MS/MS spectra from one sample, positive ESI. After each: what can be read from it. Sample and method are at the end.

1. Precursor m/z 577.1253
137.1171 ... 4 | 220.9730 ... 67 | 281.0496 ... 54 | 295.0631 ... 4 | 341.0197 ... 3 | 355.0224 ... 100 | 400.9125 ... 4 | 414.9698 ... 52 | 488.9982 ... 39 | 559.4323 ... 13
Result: Likely siloxane background ion. This scan alone may not settle the call. (p = 0.93). Eluted at 20.3 min.

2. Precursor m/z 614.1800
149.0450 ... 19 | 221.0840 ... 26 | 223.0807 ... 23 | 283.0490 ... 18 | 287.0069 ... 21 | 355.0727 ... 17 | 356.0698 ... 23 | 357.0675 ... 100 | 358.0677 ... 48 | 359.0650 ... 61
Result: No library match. Formula candidates: C29H32N3O10S+ 0.09. Eluted at 20.4 min.

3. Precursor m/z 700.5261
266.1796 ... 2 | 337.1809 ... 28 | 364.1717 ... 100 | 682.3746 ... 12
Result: Best ion formula, uncertain: C39H75NO7P+. This scan alone may not settle the call. Eluted at 20.4 min.

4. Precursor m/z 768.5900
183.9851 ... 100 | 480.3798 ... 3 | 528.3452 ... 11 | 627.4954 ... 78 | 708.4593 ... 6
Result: Best ion formula, uncertain: C44H83NO7P+. Much of the strong signal is not assigned to this ion. Eluted at 20.4 min.

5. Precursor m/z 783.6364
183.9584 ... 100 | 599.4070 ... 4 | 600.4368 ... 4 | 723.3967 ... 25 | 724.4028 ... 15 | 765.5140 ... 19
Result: Best ion formula, uncertain: C45H88N2O6P+. This scan alone may not settle the call. Much of the strong signal is not assigned to this ion. Eluted at 20.7 min.

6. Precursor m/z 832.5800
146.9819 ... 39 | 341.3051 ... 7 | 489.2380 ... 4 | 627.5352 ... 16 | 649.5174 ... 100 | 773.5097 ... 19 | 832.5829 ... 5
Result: Tentatively the lipid PC 38:4 (C46H84NO8P, [M+Na]+). (p = 0.50). Eluted at 20.7 min.
Peaks:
  832.5829 C46H84NNaO8P+ (precursor)
  773.5097 C43H75NaO8P+ (C3H9N lost)
  627.5352 C41H71O4+
  489.2380 C25H39NaO6P+
  341.3051 C21H41O3+
  146.9819 C2H5NaO4P+

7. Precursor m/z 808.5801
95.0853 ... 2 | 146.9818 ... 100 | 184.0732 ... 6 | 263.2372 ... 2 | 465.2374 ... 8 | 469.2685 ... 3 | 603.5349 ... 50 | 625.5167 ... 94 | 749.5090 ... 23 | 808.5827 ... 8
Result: Ion C44H84NNaO8P+, likely [M+Na]+ of C44H84NO8P; structure open. Likely class: Glycerophospholipids. (p = 0.70). Eluted at 20.9 min.
Peaks:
  808.5827 C44H84NNaO8P+ (precursor)
  749.5090 C41H75NaO8P+ (C3H9N lost)
  603.5349 C39H71O4+
  465.2374 C23H39NaO6P+
  146.9818 C2H5NaO4P+

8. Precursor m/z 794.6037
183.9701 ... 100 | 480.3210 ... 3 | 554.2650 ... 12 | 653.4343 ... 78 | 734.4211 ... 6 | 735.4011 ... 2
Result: Best ion formula, uncertain: C46H85NO7P+. This scan alone may not settle the call. Much of the strong signal is not assigned to this ion. Eluted at 21.0 min.

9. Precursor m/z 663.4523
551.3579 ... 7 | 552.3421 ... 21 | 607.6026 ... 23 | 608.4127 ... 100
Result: Likely Tris(2,4-di-tert-butylphenyl)phosphate, CC(C)(C)c1ccc(OP(=O)(Oc2ccc(C(C)(C)C)cc2C(C)(C)C)Oc2ccc(C(C)(C)C)cc2C(C)(C)C)c(C(C)(C)C)c1 (C42H63O4P, [M+H]+). Likely class: Organic phosphoric acids and derivatives. This scan alone may not settle the call. (p = 0.78). Eluted at 21.0 min.
Chance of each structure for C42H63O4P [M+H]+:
  Tris(2,4-di-tert-butylphenyl)phosphate, CC(C)(C)c1ccc(OP(=O)(Oc2ccc(C(C)(C)C)cc2C(C)(C)C)Oc2ccc(C(C)(C)C)cc2C(C)(C)C)c(C(C)(C)C)c1, p=78%
  something else, p=22%

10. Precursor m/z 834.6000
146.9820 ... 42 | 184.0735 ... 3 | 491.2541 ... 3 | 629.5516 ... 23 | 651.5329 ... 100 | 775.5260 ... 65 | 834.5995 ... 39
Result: Best ion formula, uncertain: C46H86NNaO8P+. Likely class: Glycerophospholipids. (p = 0.59). Eluted at 21.3 min.
Peaks:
  834.5995 C46H86NNaO8P+ (precursor)
  775.5260 C43H77NaO8P+ (C3H9N lost)
  629.5516 C41H73O4+
  146.9820 C2H5NaO4P+

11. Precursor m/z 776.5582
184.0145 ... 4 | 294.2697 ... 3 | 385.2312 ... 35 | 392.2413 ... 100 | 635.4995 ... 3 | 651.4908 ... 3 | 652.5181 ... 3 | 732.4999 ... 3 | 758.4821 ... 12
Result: Ion formula C45H79NO7P+; adduct and structure open. This scan alone may not settle the call. Eluted at 21.4 min.

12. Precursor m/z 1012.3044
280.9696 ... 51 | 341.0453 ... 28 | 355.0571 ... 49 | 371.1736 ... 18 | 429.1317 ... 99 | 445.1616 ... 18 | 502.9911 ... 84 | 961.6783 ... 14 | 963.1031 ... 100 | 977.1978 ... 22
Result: Likely siloxane background ion. This scan alone may not settle the call. (p = 0.93). Eluted at 21.5 min.

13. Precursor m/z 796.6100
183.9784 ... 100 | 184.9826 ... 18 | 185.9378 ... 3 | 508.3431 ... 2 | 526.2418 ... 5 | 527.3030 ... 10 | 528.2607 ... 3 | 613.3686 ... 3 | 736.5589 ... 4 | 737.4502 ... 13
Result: Best ion formula, uncertain: C46H85NO7P+. The selected precursor is its M+2 isotope peak. Eluted at 21.5 min.

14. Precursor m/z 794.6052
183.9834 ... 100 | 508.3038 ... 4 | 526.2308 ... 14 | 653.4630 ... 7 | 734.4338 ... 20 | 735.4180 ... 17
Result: Best ion formula, uncertain: C46H85NO7P+. Much of the strong signal is not assigned to this ion. Eluted at 21.5 min.

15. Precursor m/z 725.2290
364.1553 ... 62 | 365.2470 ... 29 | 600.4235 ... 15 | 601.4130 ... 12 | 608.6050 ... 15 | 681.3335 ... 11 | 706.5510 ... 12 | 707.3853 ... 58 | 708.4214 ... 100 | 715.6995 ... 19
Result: Best ion formula, uncertain: C33H41O18+. This scan alone may not settle the call. Much of the strong signal is not assigned to this ion. Eluted at 21.5 min.

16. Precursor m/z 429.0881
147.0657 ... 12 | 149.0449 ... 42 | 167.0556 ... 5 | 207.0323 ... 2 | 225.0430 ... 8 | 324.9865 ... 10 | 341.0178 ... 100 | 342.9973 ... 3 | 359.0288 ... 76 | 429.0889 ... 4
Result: Likely siloxane background ion. (p = 0.95). Eluted at 21.5 min.

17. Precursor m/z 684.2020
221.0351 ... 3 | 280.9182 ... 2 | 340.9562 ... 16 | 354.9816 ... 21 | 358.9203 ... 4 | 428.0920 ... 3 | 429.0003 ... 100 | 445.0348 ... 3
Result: Likely siloxane background ion. This scan alone may not settle the call. (p = 0.93). Eluted at 21.6 min.

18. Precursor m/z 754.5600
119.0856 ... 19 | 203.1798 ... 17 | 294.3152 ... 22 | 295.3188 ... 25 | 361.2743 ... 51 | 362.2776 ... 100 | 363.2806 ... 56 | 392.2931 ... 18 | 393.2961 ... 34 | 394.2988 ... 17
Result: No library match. No confident formula. Fragments with one fitting formula: 119.0856 C9H11+. Eluted at 21.8 min.

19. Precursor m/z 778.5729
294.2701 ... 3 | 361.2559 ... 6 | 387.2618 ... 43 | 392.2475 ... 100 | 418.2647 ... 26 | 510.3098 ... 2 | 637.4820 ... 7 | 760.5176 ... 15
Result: Ion formula C45H81NO7P+; adduct and structure open. Likely class: Glycerophospholipids. This scan alone may not settle the call. (p = 0.96). Eluted at 21.8 min.
Peaks:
  392.2475 C23H37O3P+•

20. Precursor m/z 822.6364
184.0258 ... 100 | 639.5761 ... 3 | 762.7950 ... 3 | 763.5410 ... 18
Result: Best ion formula, uncertain: C48H89NO7P+. This scan alone may not settle the call. Eluted at 21.8 min.

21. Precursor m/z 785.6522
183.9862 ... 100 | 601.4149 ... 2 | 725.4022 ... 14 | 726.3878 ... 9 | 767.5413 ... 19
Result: Best ion formula, uncertain: C45H90N2O6P+. This scan alone may not settle the call. Eluted at 21.9 min.

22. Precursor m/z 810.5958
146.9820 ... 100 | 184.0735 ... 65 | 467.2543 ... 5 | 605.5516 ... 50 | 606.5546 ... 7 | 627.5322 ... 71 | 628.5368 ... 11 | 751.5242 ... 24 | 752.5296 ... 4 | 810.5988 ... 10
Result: Ion formula C44H86NNaO8P+; adduct and structure open. This scan alone may not settle the call. (p = 0.93). Eluted at 21.9 min.
Peaks:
  810.5988 C44H86NNaO8P+ (precursor)
  751.5242 C41H77NaO8P+ (C3H9N lost)
  627.5322 C39H72NaO4+
  605.5516 C39H73O4+
  467.2543 C23H41NaO6P+
  146.9820 C2H5NaO4P+

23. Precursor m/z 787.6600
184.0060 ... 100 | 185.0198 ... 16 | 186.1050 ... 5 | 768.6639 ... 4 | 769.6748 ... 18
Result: Best ion formula, uncertain: C45H90N2O6P+. The selected precursor is its M+2 isotope peak. Eluted at 22.0 min.

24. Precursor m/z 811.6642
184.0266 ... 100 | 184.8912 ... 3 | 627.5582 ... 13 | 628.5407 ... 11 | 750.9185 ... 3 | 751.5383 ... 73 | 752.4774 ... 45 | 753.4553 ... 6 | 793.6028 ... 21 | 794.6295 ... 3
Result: Best ion formula, uncertain: C47H92N2O6P+. This scan alone may not settle the call. Much of the strong signal is not assigned to this ion. Eluted at 22.1 min.

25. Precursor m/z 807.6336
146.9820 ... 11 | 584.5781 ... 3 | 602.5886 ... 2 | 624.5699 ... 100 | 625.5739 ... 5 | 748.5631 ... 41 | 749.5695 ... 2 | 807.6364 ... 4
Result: Tentatively the lipid SM 40:2;O2 (C45H89N2O6P, [M+Na]+). (p = 0.51). Eluted at 22.2 min.
Peaks:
  807.6364 C45H89N2NaO6P+ (precursor)
  748.5631 C42H80NNaO6P+ (C3H9N lost)
  146.9820 C2H5NaO4P+

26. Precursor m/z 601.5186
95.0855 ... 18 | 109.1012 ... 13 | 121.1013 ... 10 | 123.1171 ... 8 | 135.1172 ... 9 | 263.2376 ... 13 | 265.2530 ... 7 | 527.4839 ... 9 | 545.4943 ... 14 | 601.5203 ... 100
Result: Best ion formula, uncertain: C39H69O4+. (p = 0.85). Eluted at 22.4 min.
Peaks:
  601.5203 C39H69O4+ (precursor)
  545.4943 C36H65O3+ (C3H4O lost)
  527.4839 C36H63O2+ (C3H6O2 lost)
  265.2530 C18H33O+
  263.2376 C18H31O+
  135.1172 C10H15+
  123.1171 C9H15+
  121.1013 C9H13+
  109.1012 C8H13+
  95.0855 C7H11+

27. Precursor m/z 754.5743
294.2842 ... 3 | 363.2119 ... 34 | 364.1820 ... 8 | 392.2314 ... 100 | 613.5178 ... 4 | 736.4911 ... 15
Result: Ion formula C43H81NO7P+; adduct and structure open. Likely class: Glycerophospholipids. This scan alone may not settle the call. (p = 0.95). Eluted at 22.4 min.
Peaks:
  613.5178 C40H69O4+

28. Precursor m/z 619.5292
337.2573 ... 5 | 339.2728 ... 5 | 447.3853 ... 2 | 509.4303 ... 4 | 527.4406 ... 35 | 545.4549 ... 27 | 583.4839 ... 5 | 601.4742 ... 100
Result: Best ion formula, uncertain: C39H71O5+. This ion alone may not settle the call. Much of the strong signal is not assigned to this ion. Eluted at 22.4 min.

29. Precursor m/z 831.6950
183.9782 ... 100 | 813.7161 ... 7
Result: Best ion formula, uncertain: C47H96N2O7P+. This scan alone may not settle the call. Eluted at 22.5 min.

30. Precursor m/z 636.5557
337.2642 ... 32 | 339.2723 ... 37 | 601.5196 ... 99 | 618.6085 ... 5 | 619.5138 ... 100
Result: Ion formula C39H74NO5+; adduct and structure open. This scan alone may not settle the call. Eluted at 22.5 min.

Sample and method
Organism or sample type: Homo sapiens
Instrument: LTQ Velos ETD
Sample metadata: method: LC-MS/MS lipidomics, positive mode; material: blood plasma; clinical group: undiagnosed disease network participant (proband or relative)
Project: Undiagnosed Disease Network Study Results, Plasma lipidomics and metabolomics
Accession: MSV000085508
